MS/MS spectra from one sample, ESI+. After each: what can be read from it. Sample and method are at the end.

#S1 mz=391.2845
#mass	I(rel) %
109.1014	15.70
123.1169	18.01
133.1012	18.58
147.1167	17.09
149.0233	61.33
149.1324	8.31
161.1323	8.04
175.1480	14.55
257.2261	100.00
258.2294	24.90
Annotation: [M+H]+ of C24H38O4; a weak lead is CC(C)C1=CC2=CCC3C(C)(C(=O)OCCOCCO)CCCC3(C)C2CC1 or something close to it. It comes off at 7.4 min.
Possible structures for C24H38O4 [M+H]+ (probability): CC(C)C1=CC2=CCC3C(C)(C(=O)OCCOCCO)CCCC3(C)C2CC1: 18%; not listed: 82%
Fragment ions: 109.1014: C8H13+; 123.1169: C9H15+; 147.1167: C11H15+; 149.0233: C8H5O3+; 149.1324: C11H17+; 161.1323: C12H17+; 175.1480: C13H19+; 257.2261: C19H29+ (loss of C5H10O4)

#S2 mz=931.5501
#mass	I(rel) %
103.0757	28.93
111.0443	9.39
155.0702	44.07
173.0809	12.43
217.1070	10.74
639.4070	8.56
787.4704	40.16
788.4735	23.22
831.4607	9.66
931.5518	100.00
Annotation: Unknown. It comes off at 7.5 min.

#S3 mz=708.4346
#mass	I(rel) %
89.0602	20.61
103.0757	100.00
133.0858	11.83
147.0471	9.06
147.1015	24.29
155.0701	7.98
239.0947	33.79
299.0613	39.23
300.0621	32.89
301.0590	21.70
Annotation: Fragments with one fitting formula: 89.0602 C4H9O2+. Often a marker: 89.0602 (polyethylene glycol unit); isomers are possible. It comes off at 7.7 min.

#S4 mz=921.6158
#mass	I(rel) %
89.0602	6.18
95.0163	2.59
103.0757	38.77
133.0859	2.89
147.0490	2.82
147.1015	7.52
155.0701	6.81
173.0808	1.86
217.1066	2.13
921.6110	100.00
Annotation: [M+Na]+ of C46H90O16; probably CCCCCCCCC=CCCCCCCCC(=O)OCCOCCOCCOCCOCCOCCOCCOCCOCCOCCOCCOCCOCCOCCO or a near isomer. Another ion of the same compound would help confirm this. It comes off at 8.0 min.
Fragment ions: 89.0602: C4H9O2+; 103.0757: C5H11O2+; 147.1015: C7H15O3+; 921.6110: C46H90NaO16+ (precursor)

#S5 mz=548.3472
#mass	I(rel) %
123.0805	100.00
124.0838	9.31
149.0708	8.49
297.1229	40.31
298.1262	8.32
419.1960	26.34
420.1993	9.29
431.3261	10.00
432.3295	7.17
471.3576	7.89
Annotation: Best ion formula, uncertain: C33H46N3O4+. It comes off at 8.1 min.
Fragment ions: 123.0805: C8H11O+; 149.0708: C8H9N2O+; 297.1229: C17H17N2O3+; 419.1960: C25H27N2O4+ (loss of C8H19N); 432.3295: C30H42NO+ (loss of C3H4N2O3)

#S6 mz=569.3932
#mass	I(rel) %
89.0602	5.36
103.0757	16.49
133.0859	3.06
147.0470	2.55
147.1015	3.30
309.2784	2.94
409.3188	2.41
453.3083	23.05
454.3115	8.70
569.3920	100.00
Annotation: Best ion formula, uncertain: C32H54N2NaO5+. Another ion of the same compound would help confirm this. It comes off at 8.1 min.
Fragment ions: 103.0757: C5H11O2+; 147.1015: C7H15O3+; 409.3188: C25H42N2NaO+ (loss of C7H12O4); 453.3083: C26H42N2NaO3+ (loss of C6H12O2); 569.3920: C32H54N2NaO5+ (precursor)

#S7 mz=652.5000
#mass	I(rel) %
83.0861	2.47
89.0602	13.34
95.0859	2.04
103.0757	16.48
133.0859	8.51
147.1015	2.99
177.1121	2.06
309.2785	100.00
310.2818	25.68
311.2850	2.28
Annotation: [M+NH4]+ of C34H66O10; a weak lead is CCCCCCCCC=CCCCCCCCC(=O)OCCOCCOCCOCCOCCOCCOCCOCCO or something close to it. Likely class: Fatty Acyls. It comes off at 8.3 min.
Possible structures for C34H66O10 [M+NH4]+ (probability): CCCCCCCCC=CCCCCCCCC(=O)OCCOCCOCCOCCOCCOCCOCCOCCO: 58%; not listed: 42%
Fragment ions: 103.0757: C5H11O2+; 309.2785: C20H37O2+

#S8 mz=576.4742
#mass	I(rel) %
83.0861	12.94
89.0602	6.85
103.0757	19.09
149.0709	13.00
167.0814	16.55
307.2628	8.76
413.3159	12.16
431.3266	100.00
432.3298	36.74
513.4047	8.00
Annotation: Fragments with one fitting formula: 89.0602 C4H9O2+, 83.0861 C6H11+. It comes off at 8.3 min.

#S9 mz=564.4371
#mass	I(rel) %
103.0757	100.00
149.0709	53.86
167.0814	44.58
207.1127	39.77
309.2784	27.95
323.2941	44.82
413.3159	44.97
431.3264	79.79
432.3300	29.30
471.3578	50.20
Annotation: Best ion formula, uncertain: C32H58N3O5+. Another ion of the same compound would help confirm this. It comes off at 8.4 min.
Fragment ions: 103.0757: C5H11O2+; 149.0709: C8H9N2O+; 167.0814: C8H11N2O2+; 207.1127: C11H15N2O2+; 309.2784: C20H37O2+; 323.2941: C21H39O2+; 431.3264: C26H43N2O3+ (loss of C6H15NO2); 471.3578: C29H47N2O3+ (loss of C3H11NO2)

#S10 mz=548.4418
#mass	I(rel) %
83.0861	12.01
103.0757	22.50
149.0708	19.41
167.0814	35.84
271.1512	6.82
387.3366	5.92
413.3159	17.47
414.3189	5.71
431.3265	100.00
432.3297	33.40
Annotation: C32H58N3O4+; most likely C32H54N2O4 as [M+NH4]+. No structure assigned. It comes off at 8.7 min.
Fragment ions: 83.0861: C6H11+; 103.0757: C5H11O2+; 149.0708: C8H9N2O+; 167.0814: C8H11N2O2+; 387.3366: C25H43N2O+ (loss of C7H15NO3); 431.3265: C26H43N2O3+ (loss of C6H15NO)

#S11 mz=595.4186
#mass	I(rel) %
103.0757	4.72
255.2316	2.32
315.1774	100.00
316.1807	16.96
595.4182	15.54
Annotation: Best ion formula, uncertain: C32H60NaO8+. Another ion of the same compound would help confirm this. It comes off at 8.9 min.
Fragment ions: 103.0757: C5H11O2+; 595.4182: C32H60NaO8+ (precursor)

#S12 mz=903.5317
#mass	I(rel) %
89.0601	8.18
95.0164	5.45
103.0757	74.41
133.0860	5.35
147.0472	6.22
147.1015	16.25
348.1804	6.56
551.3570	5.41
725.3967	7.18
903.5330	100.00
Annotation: Fragments with one fitting formula: 89.0601 C4H9O2+. It comes off at 8.9 min.

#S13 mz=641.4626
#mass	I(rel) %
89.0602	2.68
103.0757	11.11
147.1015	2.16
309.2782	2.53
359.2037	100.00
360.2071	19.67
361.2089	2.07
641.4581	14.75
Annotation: Best ion formula, uncertain: C34H66NaO9+. It comes off at 9.3 min.
Fragment ions: 103.0757: C5H11O2+; 359.2037: C16H32NaO7+; 641.4581: C34H66NaO9+ (precursor)

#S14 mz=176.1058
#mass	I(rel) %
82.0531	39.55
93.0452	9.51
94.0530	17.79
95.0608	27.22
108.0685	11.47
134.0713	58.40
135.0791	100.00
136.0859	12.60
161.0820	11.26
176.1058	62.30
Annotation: No annotation. It comes off at 9.6 min.

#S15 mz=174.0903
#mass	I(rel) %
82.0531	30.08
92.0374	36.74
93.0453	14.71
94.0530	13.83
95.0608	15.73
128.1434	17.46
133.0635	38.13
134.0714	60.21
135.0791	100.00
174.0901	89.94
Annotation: Unassigned. It comes off at 9.7 min.

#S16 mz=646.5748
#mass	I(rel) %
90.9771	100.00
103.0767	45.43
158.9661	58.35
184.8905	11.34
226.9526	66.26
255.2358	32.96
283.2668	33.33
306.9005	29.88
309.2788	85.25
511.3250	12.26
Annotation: Likely inorganic or metal-containing ion. A better scan would help confirm this. It comes off at 10.8 min.

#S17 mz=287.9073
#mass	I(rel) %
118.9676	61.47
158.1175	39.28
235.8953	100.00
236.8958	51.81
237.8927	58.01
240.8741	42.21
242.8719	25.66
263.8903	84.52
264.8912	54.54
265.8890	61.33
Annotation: Likely inorganic or metal-containing ion. It comes off at 10.9 min.

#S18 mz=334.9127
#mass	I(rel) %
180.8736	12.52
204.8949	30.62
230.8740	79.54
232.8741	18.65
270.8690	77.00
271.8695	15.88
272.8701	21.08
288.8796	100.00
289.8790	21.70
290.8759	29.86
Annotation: Likely inorganic or metal-containing ion. It comes off at 10.9 min.

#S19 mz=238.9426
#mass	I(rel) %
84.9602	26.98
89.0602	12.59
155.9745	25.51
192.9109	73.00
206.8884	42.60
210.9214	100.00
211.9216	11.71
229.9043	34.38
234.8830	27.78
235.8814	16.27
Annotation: Likely inorganic or metal-containing ion. It comes off at 11.0 min.

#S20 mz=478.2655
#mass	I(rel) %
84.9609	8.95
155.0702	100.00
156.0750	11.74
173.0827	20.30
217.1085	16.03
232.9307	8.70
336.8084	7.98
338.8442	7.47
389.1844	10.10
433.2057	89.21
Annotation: Candidate ion formulas, none certain: C22H40NO10+ (score 0.32, explains 62%). It comes off at 11.1 min.

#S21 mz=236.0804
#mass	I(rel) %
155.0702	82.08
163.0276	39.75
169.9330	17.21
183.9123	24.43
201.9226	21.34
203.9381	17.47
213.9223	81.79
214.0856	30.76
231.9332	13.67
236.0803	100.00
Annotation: Unassigned. It comes off at 11.1 min.

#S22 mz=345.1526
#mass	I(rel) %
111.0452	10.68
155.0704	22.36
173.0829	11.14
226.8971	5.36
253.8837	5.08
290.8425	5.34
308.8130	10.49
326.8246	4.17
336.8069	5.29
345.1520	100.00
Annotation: Fragments with one fitting formula: 111.0452 C6H7O2+. It comes off at 11.2 min.

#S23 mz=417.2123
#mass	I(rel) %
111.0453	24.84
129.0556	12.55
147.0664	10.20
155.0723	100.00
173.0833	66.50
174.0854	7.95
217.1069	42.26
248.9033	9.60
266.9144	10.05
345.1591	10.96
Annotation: Best ion formula, uncertain: C20H33O9+. A better scan would help confirm this. Much of the strong signal is not assigned to this ion. It comes off at 11.5 min.

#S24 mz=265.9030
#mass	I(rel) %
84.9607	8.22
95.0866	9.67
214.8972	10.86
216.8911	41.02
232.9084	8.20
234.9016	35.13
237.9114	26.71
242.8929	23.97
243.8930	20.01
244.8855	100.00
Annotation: Likely inorganic or metal-containing ion. It comes off at 11.9 min.

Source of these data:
Species: Homo sapiens
Mass spectrometer: Q Exactive
Preparation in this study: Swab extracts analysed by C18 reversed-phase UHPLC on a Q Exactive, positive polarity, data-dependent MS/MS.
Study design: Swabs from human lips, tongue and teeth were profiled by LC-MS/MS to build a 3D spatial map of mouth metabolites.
Material: mouth swab
Method: C18 RP-UHPLC, Q Exactive, positive mode
Study: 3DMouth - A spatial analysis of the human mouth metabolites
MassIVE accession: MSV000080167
